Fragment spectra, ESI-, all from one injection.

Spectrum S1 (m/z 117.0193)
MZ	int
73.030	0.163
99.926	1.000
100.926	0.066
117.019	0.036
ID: The ion is C4H5O4-. The spectrum may be mixed. tR 6.9 min. Collision energy 57.

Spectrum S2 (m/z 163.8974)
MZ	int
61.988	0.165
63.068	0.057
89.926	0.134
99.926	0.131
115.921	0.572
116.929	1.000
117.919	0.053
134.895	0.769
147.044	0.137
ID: Likely inorganic or metal-containing ion. tR 7.0 min. Collision energy 57.

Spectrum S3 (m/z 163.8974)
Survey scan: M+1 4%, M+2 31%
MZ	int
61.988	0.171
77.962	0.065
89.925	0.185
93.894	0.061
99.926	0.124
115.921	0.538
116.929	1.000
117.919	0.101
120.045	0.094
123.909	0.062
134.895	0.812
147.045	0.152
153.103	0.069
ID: Likely inorganic or metal-containing ion. tR 7.1 min. Collision energy 57.

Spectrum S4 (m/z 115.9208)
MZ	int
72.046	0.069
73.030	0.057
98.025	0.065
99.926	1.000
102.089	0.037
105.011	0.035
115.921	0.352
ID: No formula scored well. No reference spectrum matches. tR 7.0 min. Collision energy 57.

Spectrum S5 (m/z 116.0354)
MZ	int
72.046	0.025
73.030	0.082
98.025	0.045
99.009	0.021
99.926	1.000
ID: The ion is C4H6NO3-. Some main peaks are unassigned, so the spectrum may be mixed. The spectrum may be mixed. tR 7.0 min. Collision energy 57.

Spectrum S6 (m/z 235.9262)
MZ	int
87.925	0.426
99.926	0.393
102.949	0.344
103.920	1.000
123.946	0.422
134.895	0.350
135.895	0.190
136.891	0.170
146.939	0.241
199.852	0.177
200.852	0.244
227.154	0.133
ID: Likely inorganic or metal-containing ion. tR 7.0 min. Collision energy 57.

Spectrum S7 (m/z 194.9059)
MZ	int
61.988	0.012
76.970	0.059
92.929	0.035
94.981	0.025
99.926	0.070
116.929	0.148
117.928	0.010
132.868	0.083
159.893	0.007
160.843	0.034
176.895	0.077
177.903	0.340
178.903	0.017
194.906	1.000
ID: Likely inorganic or metal-containing ion. tR 7.0 min. Collision energy 57.

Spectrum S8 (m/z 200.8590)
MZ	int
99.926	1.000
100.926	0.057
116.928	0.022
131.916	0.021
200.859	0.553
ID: Likely inorganic or metal-containing ion. tR 7.1 min. Collision energy 57.

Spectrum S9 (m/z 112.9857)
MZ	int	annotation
68.996	1.000	CF3- loss of CO2
83.982	0.028
97.932	0.035
112.986	0.067	C2F3O2- precursor
ID: [M-H]- of C2HF3O2; best candidate, uncertain: Trifluoroacetic acid, O=C(O)C(F)(F)F. Likely class: Carboxylic acids and derivatives. tR 7.0 min. Collision energy 57.
Possible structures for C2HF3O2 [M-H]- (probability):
65% Trifluoroacetic acid, O=C(O)C(F)(F)F
6% 2,2-difluoro-2-hydroxyacetyl fluoride, O=C(F)C(O)(F)F
4% difluoromethyl carbonofluoridate, O=C(F)OC(F)F
25% something else

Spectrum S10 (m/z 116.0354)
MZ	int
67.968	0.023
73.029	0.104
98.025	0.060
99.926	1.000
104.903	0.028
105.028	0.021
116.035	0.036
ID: The ion is C4H6NO3-. Some main peaks are unassigned, so the spectrum may be mixed. The spectrum may be mixed. tR 7.1 min. Collision energy 57.

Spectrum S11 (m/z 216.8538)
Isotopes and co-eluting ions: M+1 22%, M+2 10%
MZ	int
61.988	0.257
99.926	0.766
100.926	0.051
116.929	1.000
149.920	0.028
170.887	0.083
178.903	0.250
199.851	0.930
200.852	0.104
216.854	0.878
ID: Likely inorganic or metal-containing ion. tR 7.0 min. Collision energy 57.

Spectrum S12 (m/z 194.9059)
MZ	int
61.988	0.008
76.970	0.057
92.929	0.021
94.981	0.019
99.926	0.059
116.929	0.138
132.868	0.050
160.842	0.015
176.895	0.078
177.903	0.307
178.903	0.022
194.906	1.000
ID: Likely inorganic or metal-containing ion. tR 7.1 min. Collision energy 57.

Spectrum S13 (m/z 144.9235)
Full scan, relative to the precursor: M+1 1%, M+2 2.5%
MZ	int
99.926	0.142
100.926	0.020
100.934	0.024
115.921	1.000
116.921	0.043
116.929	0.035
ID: Likely inorganic or metal-containing ion. tR 7.0 min. Collision energy 57.

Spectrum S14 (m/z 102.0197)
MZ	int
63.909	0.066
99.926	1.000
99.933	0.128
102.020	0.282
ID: The ion is C3H4NO3-. A better scan would help confirm this. The spectrum may be mixed. tR 7.0 min. Collision energy 57.

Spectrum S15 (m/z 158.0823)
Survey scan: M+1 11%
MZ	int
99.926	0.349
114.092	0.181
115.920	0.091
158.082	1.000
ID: Tentative composition C7H12NO3-. tR 7.1 min. Collision energy 57.

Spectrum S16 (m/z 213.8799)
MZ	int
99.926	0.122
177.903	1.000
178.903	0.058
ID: Likely inorganic or metal-containing ion. tR 7.0 min. Collision energy 57.

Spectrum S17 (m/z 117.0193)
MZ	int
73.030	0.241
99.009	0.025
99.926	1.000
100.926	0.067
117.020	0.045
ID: The ion is C4H5O4-. The spectrum may be mixed. tR 7.0 min. Collision energy 57.

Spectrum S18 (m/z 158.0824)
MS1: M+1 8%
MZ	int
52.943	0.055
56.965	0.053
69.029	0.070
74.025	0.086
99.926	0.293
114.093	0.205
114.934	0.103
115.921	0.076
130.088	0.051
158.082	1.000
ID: Tentative composition C7H12NO3-. tR 7.0 min. Collision energy 57.

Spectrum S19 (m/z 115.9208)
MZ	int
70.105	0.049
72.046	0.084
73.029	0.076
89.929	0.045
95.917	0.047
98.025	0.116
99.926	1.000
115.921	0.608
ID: No formula scored well. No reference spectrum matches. tR 7.1 min. Collision energy 57.

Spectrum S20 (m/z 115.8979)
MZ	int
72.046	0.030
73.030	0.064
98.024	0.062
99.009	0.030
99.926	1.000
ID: No formula scored well. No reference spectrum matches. The spectrum may be mixed. tR 7.0 min. Collision energy 57.

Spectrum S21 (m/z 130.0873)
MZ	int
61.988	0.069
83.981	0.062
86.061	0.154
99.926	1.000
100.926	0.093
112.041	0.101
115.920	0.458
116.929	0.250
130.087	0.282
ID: Tentative composition C6H12NO2-. A better scan would help confirm this. Some main peaks are unassigned, so the spectrum may be mixed. The spectrum may be mixed. tR 7.0 min. Collision energy 57.

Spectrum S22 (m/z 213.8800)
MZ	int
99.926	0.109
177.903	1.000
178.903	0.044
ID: Likely inorganic or metal-containing ion. tR 7.0 min. Collision energy 57.

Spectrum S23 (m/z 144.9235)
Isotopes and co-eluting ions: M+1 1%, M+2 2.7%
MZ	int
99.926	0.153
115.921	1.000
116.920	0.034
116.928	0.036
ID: Likely inorganic or metal-containing ion. tR 7.1 min. Collision energy 57.

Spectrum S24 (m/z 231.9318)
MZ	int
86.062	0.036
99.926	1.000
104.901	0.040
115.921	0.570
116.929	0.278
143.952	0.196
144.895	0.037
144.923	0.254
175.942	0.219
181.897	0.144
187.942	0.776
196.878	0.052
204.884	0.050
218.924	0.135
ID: Likely inorganic or metal-containing ion. tR 7.0 min. Collision energy 57.

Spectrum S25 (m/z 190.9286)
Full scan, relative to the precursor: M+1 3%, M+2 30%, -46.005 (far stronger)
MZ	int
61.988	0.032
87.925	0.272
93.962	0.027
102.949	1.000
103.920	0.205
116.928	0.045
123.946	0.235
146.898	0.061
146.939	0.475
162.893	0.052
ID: Likely inorganic or metal-containing ion. tR 7.1 min. Collision energy 57.

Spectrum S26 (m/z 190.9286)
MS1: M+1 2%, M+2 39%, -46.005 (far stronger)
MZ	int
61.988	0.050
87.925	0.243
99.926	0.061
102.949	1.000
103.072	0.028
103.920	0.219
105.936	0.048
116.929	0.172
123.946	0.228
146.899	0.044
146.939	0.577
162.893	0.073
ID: Likely inorganic or metal-containing ion. tR 7.0 min. Collision energy 57.

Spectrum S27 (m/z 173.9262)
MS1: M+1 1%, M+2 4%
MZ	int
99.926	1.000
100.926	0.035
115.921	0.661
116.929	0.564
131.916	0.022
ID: Likely metal adduct ion. tR 7.0 min. Collision energy 57.

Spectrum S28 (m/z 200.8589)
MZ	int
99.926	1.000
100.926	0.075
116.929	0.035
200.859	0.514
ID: Likely inorganic or metal-containing ion. tR 7.0 min. Collision energy 57.

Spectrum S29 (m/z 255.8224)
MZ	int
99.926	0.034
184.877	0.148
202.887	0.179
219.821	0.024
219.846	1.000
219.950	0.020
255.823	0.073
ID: Likely inorganic or metal-containing ion. tR 7.0 min. Collision energy 57.

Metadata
Organism listed for the study: Eggerthella lenta
MS platform: Thermo Q Exactive HF hybrid Orbitrap
Sample: time point: TP4; sample: R_c_TP4i_1; arg group: R
Dataset: Time course 3: Growth of Eggerthella lenta in defined media with some samples receiving 13C6 stable isotope labeled arginine (intracellular samples)
